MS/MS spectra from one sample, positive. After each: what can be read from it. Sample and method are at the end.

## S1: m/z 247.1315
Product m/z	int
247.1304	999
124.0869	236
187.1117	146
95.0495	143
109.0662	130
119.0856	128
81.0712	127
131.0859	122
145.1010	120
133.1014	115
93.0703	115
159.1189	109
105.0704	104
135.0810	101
Neutral losses: C2H4O2 to 187.1117. Low-mass fragments fit 145.1010 C11H13+, 135.0810 C9H11O+, 133.1014 C10H13+, 131.0859 C10H11+, 124.0869 C6H10N3+, 119.0856 C9H11+, 105.0704 C8H9+, 95.0495 C6H7O+, 93.0703 C7H9+. No formula scored well. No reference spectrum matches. RT 190 s.

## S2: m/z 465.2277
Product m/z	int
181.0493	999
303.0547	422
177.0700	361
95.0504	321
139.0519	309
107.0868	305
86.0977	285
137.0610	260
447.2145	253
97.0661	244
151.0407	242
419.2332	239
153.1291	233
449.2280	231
No formula scored well. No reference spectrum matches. RT 149 s.

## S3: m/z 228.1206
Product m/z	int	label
228.1204	999	precursor
114.0915	581	C6H12NO+
183.1130	334
169.0858	287	C9H13O3+
116.0707	268	C5H10NO2+
84.0449	214	C4H6NO+
151.0751	183	C9H11O2+
118.0864	182	C5H12NO2+
86.0969	157	C5H12N+
167.0699	104
115.0964	93
123.0805	90
211.1086	80
96.0812	80	C6H10N+
[M+Na]+ of C9H19NO4; best candidate, uncertain: Dexpanthenol, CC(C)(CO)C(O)C(=O)NCCCO. Another ion of the same compound would help confirm this. Confidence 0.52. RT 48 s.

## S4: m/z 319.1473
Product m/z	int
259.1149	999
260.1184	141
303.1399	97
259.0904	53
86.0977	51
Tentative formulas, best first: C17H23N2O2S+ (46% of fragment height). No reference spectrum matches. RT 60 s.

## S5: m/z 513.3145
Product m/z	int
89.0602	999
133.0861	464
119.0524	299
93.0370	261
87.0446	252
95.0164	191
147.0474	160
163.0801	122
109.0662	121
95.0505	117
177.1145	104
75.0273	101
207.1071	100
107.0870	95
Low-mass fragments fit 89.0602 C4H9O2+, 87.0446 C4H7O2+. No formula scored well. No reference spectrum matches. RT 192 s.

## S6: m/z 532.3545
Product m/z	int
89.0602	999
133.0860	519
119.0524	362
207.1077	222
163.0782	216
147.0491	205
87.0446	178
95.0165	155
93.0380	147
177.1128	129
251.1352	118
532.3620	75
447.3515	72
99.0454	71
Low-mass fragments fit 89.0602 C4H9O2+, 87.0446 C4H7O2+. No formula scored well. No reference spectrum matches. RT 188 s.

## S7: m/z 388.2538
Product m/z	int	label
89.0602	999	C4H9O2+
133.0860	704	C6H13O3+
371.2296	284	C16H35O9+
177.1148	191	C11H15NO+•
86.0979	149
129.1035	100
166.0882	57
134.0905	49
215.1414	43
84.0818	40
140.0693	38
85.0294	36
120.0818	34
87.0454	31
[M+NH4]+ of C16H34O9; probably Octaethylene glycol, OCCOCCOCCOCCOCCOCCOCCOCCO or a near isomer. Confidence 0.87. RT 36 s.
Structure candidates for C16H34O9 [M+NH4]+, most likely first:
Octaethylene glycol, OCCOCCOCCOCCOCCOCCOCCOCCO 0.44
other 0.56

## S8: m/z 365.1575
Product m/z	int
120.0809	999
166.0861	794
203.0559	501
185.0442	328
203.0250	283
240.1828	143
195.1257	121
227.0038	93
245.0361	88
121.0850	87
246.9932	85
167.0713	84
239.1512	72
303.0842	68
Low-mass fragments fit 167.0713 C9H11O3+, 120.0809 C8H10N+. No formula scored well. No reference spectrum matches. RT 37 s.

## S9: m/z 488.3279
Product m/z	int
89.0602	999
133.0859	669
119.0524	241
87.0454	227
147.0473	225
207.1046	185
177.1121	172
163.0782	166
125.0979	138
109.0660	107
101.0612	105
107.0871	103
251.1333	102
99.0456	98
Low-mass fragments fit 89.0602 C4H9O2+. No formula scored well. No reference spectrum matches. RT 186 s.

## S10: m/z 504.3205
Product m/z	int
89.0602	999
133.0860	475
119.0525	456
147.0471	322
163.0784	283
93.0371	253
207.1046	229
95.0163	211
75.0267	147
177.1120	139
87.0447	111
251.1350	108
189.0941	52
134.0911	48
Low-mass fragments fit 89.0602 C4H9O2+, 87.0447 C4H7O2+. No formula scored well. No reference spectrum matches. RT 187 s.

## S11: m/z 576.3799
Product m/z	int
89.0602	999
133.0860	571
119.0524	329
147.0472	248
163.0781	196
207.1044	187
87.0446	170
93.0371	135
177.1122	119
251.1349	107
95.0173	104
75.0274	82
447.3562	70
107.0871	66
Low-mass fragments fit 89.0602 C4H9O2+, 87.0446 C4H7O2+. No formula scored well. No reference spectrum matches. RT 191 s.

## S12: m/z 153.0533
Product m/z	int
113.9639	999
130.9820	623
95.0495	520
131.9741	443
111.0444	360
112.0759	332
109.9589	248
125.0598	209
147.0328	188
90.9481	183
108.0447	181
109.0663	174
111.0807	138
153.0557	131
Ion formula C8H9O3+; adduct and structure open. Some main peaks are unassigned, so the spectrum may be mixed. RT 32 s.

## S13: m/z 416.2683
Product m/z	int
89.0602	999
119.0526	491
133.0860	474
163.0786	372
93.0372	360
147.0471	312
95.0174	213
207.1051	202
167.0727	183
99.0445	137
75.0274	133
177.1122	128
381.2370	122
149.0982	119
Low-mass fragments fit 99.0445 C5H7O2+, 89.0602 C4H9O2+. No formula scored well. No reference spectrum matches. RT 182 s.

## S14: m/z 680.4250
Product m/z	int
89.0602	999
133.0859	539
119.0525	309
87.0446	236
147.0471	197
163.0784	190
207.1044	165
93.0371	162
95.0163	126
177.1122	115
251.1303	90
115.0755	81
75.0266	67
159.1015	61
Low-mass fragments fit 89.0602 C4H9O2+, 87.0446 C4H7O2+. No formula scored well. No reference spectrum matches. RT 199 s.

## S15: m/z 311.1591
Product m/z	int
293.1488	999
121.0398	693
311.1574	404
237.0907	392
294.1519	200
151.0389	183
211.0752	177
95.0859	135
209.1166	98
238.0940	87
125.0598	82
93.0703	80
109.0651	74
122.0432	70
Neutral losses: H2O to 293.1488. Low-mass fragments fit 109.0651 C7H9O+, 95.0859 C7H11+, 93.0703 C7H9+. No formula scored well. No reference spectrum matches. RT 167 s.

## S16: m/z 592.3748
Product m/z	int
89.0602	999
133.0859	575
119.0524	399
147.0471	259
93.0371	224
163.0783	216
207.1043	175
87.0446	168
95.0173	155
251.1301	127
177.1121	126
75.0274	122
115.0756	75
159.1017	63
Low-mass fragments fit 89.0602 C4H9O2+, 87.0446 C4H7O2+. No formula scored well. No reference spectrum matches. RT 192 s.

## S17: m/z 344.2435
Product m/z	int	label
137.0596	999	C8H9O2+
182.0527	496
181.0494	438	C9H9O4+
163.0752	415	C10H11O2+
133.0648	211	C9H9O+
76.0399	150	C2H6NO2+
109.1014	144	C8H13+
95.0860	126	C7H11+
251.2003	121	C16H27O2+
273.1664	118
131.0508	113
81.0704	108	C6H9+
135.0804	105	C9H11O+
155.0702	95	C8H11O3+
Likely formula C18H33NO5 ([M+H]+, ion C18H34NO5+). A better scan would help confirm this. Confidence 0.87. RT 176 s.
Structure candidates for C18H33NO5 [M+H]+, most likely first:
O=C(O)CNC(=O)CCCCCCCCC(=O)CCCCCCO (in silico) 0.11
other 0.89

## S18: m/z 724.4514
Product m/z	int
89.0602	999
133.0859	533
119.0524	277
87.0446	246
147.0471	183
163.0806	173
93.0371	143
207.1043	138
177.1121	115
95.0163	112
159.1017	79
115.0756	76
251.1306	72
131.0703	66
Low-mass fragments fit 115.0756 C6H11O2+, 89.0602 C4H9O2+, 87.0446 C4H7O2+. No formula scored well. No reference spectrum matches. RT 201 s.

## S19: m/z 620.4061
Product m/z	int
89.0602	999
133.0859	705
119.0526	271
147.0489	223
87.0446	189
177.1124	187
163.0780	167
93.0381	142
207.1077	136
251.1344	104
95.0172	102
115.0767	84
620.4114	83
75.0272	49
Low-mass fragments fit 89.0602 C4H9O2+, 87.0446 C4H7O2+. No formula scored well. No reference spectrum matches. RT 194 s.

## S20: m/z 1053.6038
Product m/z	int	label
1053.6019	999	precursor
498.3297	14
497.3593	13
386.4709	13
114.0601	13
180.7971	12
317.9106	12
195.1387	11	C12H19O2+
410.3148	11
176.0089	10
[M+Na]+ of C46H94O24; best candidate, uncertain: OCCOCCOCCOCCOCCOCCOCCOCCOCCOCCOCCOCCOCCOCCOCCOCCOCCOCCOCCOCCOCCOCCOCCO. Another ion of the same compound would help confirm this. Confidence 0.61. RT 180 s.

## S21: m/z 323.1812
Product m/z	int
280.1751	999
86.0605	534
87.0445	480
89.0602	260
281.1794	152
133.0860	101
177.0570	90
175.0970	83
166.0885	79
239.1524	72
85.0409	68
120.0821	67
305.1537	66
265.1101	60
Neutral losses: HNCO to 280.1751. Low-mass fragments fit 89.0602 C4H9O2+, 87.0445 C4H7O2+, 86.0605 C4H8NO+. Tentative formulas, best first: C13H27N2O7+ (67% of fragment height). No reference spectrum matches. RT 92 s.

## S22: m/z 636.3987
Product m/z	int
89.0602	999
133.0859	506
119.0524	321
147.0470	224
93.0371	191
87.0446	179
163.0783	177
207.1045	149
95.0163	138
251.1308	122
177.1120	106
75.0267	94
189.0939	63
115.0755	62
Low-mass fragments fit 89.0602 C4H9O2+, 87.0446 C4H7O2+. No formula scored well. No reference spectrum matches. RT 195 s.

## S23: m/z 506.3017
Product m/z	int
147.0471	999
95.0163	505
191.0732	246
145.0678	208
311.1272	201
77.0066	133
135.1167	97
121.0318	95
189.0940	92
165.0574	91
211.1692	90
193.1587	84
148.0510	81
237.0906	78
Low-mass fragments fit 135.1167 C10H15+. No formula scored well. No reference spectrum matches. RT 151 s.

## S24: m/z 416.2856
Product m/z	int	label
89.0602	999	C4H9O2+
133.0860	859	C6H13O3+
371.2271	585	C16H35O9+
177.1147	356	C11H15NO+•
152.0585	279
372.2371	162
416.2878	118	precursor
283.1773	78
134.0908	61
140.0693	57
110.0728	47
120.0814	43
97.9091	41
154.0899	41
Ion formula probably C18H42NO9+. Likely class: Organooxygen compounds. Confidence 0.84. RT 35 s.

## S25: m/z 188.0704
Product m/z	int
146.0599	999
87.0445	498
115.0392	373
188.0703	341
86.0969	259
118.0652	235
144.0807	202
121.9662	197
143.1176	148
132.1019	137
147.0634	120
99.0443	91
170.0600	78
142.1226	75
Ion formula C11H10NO2+; adduct and structure open. RT 40 s.

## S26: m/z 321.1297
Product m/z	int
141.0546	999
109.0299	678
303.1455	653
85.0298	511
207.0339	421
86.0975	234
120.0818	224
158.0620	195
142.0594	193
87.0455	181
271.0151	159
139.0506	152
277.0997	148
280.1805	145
Low-mass fragments fit 120.0818 C8H10N+. No formula scored well. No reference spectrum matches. RT 37 s.

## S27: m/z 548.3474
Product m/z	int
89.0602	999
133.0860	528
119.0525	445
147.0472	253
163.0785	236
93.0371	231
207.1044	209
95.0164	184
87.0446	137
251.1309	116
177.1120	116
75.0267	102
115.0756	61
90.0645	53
Low-mass fragments fit 115.0756 C6H11O2+, 89.0602 C4H9O2+, 87.0446 C4H7O2+. No formula scored well. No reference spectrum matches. RT 189 s.

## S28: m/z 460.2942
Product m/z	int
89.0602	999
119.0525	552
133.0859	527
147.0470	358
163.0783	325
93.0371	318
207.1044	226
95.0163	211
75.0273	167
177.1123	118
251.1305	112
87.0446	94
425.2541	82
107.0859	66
Low-mass fragments fit 107.0859 C8H11+, 89.0602 C4H9O2+, 87.0446 C4H7O2+. No formula scored well. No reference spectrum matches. RT 185 s.

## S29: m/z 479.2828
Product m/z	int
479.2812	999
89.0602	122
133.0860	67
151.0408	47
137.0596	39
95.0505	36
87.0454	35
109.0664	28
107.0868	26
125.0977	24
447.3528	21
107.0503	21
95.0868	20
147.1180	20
Ion formula C21H44NaO10+; adduct and structure open. Another ion of the same compound would help confirm this. RT 182 s.

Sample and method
Listed for the study as a whole: Homo sapiens, environmental samples
Instrument: Orbitrap (Q-Exactive)
Preparation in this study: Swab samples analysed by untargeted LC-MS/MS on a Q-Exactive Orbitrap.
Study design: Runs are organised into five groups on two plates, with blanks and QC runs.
Material: swab
